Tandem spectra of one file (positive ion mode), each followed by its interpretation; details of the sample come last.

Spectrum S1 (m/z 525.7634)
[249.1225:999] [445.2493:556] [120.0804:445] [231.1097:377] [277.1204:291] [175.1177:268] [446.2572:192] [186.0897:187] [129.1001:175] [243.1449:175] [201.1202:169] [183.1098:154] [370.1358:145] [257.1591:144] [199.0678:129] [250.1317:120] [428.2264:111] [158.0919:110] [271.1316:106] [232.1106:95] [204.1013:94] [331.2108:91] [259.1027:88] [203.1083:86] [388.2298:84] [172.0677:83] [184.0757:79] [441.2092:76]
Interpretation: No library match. No confident formula. Fragments with one fitting formula: 158.0919 C6H12N3O2+, 120.0804 C8H10N+. Retention 3.0 min.

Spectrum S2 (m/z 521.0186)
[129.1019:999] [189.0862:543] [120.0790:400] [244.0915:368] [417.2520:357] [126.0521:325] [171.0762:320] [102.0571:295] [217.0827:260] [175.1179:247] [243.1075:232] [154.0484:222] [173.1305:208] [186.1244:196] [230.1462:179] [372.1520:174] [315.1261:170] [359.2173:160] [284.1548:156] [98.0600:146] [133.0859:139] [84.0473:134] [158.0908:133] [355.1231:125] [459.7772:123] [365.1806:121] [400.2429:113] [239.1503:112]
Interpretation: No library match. No confident formula. Fragments with one fitting formula: 171.0762 C7H11N2O3+, 133.0859 C6H13O3+, 129.1019 C6H13N2O+, 98.0600 C5H8NO+. Retention 3.2 min.

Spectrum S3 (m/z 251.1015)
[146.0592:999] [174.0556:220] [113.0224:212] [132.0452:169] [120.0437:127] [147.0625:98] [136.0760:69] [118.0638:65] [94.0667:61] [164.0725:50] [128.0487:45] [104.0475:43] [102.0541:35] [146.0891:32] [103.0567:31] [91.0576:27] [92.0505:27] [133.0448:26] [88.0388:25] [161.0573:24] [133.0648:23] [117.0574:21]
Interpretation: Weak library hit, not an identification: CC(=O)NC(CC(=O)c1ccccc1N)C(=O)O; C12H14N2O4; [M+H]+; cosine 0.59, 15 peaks. Candidate ion formulas, none certain: C12H15N2O4+ (score 0.42, explains 46%). Fragments with one fitting formula: 136.0760 C8H10NO+, 113.0224 C5H5O3+. Retention 3.2 min.

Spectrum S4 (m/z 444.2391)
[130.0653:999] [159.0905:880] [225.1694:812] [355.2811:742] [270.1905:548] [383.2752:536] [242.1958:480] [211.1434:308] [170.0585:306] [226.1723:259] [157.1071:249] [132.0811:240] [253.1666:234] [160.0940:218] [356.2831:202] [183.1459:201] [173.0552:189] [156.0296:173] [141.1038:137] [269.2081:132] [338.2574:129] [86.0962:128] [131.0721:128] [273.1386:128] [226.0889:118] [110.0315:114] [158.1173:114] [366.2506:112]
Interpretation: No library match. No confident formula. Fragments with one fitting formula: 173.0552 C6H9N2O4+, 159.0905 C10H11N2+, 158.1173 C8H16NO2+, 157.1071 C6H13N4O+, 132.0811 C9H10N+, 130.0653 C9H8N+, 86.0962 C5H12N+. Retention 3.4 min.

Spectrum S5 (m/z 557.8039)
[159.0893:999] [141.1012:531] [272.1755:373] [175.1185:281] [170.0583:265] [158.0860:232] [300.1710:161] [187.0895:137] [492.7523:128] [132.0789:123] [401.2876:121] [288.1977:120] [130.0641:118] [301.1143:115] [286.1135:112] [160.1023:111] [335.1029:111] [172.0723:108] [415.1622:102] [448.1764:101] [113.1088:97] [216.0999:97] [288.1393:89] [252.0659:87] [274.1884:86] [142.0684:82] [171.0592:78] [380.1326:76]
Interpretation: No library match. No confident formula. Fragments with one fitting formula: 130.0641 C9H8N+. Retention 3.4 min.

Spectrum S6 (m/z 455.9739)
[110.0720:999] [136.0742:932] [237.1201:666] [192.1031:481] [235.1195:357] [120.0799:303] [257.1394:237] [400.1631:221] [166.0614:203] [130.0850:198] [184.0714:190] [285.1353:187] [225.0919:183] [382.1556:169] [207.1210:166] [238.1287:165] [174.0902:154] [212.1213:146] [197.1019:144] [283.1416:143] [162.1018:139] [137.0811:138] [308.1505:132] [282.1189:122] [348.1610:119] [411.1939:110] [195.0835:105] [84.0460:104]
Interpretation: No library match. No confident formula. Fragments with one fitting formula: 162.1018 C9H12N3+, 120.0799 C8H10N+. Retention 3.5 min.

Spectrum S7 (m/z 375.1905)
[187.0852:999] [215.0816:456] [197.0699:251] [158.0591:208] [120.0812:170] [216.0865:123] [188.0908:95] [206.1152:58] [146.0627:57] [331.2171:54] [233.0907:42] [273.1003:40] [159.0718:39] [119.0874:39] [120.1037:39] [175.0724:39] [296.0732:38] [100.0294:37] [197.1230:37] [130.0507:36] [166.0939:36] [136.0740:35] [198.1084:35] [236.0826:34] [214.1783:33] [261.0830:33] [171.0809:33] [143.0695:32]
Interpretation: Ion formula probably C20H27N2O5+. Estimated probability 0.54. Retention 3.5 min.
Peak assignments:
- 273.1003 C18H13N2O+
- 233.0907 C12H13N2O3+
- 215.0816 C12H11N2O2+
- 197.0699 C12H9N2O+
- 187.0852 C11H11N2O+
- 158.0591 C10H8NO+
- 120.0812 C8H10N+

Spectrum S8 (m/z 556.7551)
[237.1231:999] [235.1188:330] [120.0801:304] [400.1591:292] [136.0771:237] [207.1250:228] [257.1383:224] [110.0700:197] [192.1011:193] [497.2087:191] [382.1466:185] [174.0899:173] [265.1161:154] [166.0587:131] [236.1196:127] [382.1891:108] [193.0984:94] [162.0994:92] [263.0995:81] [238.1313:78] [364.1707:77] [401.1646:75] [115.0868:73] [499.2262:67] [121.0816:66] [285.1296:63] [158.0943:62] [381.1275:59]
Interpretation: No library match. No confident formula. Fragments with one fitting formula: 120.0801 C8H10N+, 115.0868 C5H11N2O+. Retention 3.6 min.

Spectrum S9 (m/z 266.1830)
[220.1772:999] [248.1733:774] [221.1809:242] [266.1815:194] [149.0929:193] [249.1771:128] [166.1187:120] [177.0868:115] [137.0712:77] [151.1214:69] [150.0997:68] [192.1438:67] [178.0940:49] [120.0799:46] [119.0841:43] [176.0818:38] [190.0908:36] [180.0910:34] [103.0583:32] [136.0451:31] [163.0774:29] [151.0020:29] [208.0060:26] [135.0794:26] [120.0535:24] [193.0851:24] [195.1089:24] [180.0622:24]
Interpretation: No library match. Candidate ion formulas, none certain: C12H25N3NaO2+ (score 0.11, explains 55%). Neutral losses: H2O to 248.1733, CH2O2 to 220.1772. Retention 4.1 min.

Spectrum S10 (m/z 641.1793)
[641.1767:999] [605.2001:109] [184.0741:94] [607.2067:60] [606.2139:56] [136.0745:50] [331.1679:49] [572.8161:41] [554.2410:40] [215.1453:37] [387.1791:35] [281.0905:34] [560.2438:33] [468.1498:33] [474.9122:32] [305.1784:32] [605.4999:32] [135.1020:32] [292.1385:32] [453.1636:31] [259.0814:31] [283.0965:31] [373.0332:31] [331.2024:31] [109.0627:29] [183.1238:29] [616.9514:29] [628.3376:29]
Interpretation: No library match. No confident formula. Fragments with one fitting formula: 135.1020 C6H15O3+. Retention 4.1 min.

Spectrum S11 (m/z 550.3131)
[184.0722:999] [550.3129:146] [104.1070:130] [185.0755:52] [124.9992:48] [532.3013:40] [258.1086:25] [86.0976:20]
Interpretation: Ion C26H49NO9P+, likely [M+H]+ of C26H48NO9P; structure open. Estimated probability 0.88. Retention 5.1 min.
Peak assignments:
- 550.3129 C26H49NO9P+ precursor
- 532.3013 C26H47NO8P+
- 124.9992 C2H6O4P+
- 104.1070 C5H14NO+

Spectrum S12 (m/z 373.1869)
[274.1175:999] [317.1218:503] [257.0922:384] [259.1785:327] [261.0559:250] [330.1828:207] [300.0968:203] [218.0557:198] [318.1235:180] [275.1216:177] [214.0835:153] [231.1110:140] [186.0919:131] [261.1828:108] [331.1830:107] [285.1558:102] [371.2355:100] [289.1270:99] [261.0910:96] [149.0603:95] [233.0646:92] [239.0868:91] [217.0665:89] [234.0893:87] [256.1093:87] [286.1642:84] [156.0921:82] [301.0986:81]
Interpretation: Reads as calcium adduct ion (CaC15H31N3O5+). Estimated probability 0.74. Retention 5.2 min.

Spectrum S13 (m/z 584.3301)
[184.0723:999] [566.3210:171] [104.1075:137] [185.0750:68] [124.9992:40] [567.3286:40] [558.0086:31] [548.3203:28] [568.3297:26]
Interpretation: Ion C30H51NO8P+, likely [M+H]+ of C30H50NO8P; structure open. Estimated probability 0.93. Retention 5.5 min.
Peak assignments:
- 566.3210 C30H49NO7P+
- 124.9992 C2H6O4P+
- 104.1075 C5H14NO+

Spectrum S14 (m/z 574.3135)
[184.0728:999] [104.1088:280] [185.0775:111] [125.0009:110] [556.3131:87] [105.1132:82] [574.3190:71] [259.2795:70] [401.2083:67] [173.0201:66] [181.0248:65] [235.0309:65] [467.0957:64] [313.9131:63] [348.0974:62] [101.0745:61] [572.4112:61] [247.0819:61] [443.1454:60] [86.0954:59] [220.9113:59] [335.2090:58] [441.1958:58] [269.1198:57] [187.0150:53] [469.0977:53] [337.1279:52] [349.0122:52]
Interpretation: Ion formula probably C28H49NO9P+. Estimated probability 0.58. Retention 5.7 min.
Peak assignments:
- 574.3190 C28H49NO9P+ precursor
- 401.2083 C20H34O6P+
- 187.0150 C7H8O4P+
- 181.0248 C5H10O5P+
- 173.0201 C3H10O6P+
- 86.0954 C5H12N+
Ranked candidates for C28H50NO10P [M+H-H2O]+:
- 2-(prostaglandin E2)-glycero-3-phosphocholine, CCCCCC(O)C=CC1C(O)CC(=O)C1CC=CCCCC(=O)OC(CO)COP(=O)([O-])OCC[N+](C)(C)C 0.15
- 2-(prostaglandin H2)-glycero-3-phosphocholine, CCCCCC(O)C=CC1C2CC(OO2)C1CC=CCCCC(=O)OC(CO)COP(=O)([O-])OCC[N+](C)(C)C 0.11
- not listed 0.74

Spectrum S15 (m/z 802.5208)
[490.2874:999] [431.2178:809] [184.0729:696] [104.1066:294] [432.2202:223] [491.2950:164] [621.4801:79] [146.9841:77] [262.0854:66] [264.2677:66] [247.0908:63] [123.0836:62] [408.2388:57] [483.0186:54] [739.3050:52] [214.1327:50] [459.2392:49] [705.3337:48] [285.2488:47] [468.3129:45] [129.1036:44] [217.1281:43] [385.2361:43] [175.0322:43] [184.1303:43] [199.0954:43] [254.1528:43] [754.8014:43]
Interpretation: Ion formula probably C42H77NO11P+. Likely class: Glycerophospholipids. Estimated probability 0.59. Retention 5.9 min.
Peak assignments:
- 491.2950 C21H48O10P+
- 431.2178 C21H36O7P+
- 408.2388 C22H34NO6+
- 385.2361 C24H33O4+
- 264.2677 C18H34N+
- 262.0854 C17H12NO2+
- 254.1528 C17H20NO+
- 199.0954 C10H15O4+
- 146.9841 C4H4O4P+
- 104.1066 C5H14NO+

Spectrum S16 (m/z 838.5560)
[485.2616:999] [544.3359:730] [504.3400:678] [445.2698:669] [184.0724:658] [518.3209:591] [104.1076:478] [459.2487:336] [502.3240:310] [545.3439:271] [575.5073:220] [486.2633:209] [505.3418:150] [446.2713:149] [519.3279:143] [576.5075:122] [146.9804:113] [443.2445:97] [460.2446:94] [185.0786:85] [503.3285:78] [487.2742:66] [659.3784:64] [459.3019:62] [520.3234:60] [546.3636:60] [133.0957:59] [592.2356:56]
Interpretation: Ion formula probably C46H81NO10P+. Estimated probability 0.61. Retention 6.7 min.
Peak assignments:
- 576.5075 C33H71NO4P+
- 518.3209 C26H49NO7P+
- 459.2487 C23H40O7P+
- 445.2698 C23H42O6P+
- 146.9804 C3HNO6+•
- 104.1076 C5H14NO+

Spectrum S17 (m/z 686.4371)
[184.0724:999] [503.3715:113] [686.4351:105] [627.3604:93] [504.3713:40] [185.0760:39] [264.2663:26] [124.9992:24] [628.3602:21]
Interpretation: Probably PS O-30:4, C36H64NO9P, as [M+H]+. Estimated probability 0.82. Retention 8.1 min.
Peak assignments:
- 686.4351 C36H65NO9P+ precursor
- 503.3715 C31H51O5+

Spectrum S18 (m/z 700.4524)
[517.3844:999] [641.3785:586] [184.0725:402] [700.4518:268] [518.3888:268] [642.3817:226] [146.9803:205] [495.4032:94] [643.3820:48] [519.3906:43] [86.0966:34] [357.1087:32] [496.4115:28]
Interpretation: Ion C35H68NNaO9P+, likely [M+Na]+ of C35H68NO9P; structure open. Likely class: Glycerophospholipids. Estimated probability 0.98. Retention 8.3 min.
Peak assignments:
- 700.4518 C35H68NNaO9P+ precursor
- 641.3785 C32H59NaO9P+
- 517.3844 C30H54NaO5+
- 495.4032 C30H55O5+
- 146.9803 C3HNO6+•

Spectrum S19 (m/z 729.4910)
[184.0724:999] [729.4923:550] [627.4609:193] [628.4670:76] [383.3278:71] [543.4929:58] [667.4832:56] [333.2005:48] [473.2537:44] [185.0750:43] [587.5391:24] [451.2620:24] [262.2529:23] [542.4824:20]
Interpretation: Ion formula probably C40H71N2NaO6P+. Estimated probability 0.63. Retention 9.8 min.
Peak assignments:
- 729.4923 C40H71N2NaO6P+ precursor
- 473.2537 C24H39N2NaO4P+

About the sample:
Source: Mus musculus
Mass spectrometer: impact
Study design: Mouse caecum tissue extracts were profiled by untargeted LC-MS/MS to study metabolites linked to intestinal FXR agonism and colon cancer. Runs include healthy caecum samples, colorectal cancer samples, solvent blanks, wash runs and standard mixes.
Extract: methanol-water (1:1)
Health: colorectal cancer
Method: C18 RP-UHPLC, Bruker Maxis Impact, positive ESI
Material: caecum tissue
Project: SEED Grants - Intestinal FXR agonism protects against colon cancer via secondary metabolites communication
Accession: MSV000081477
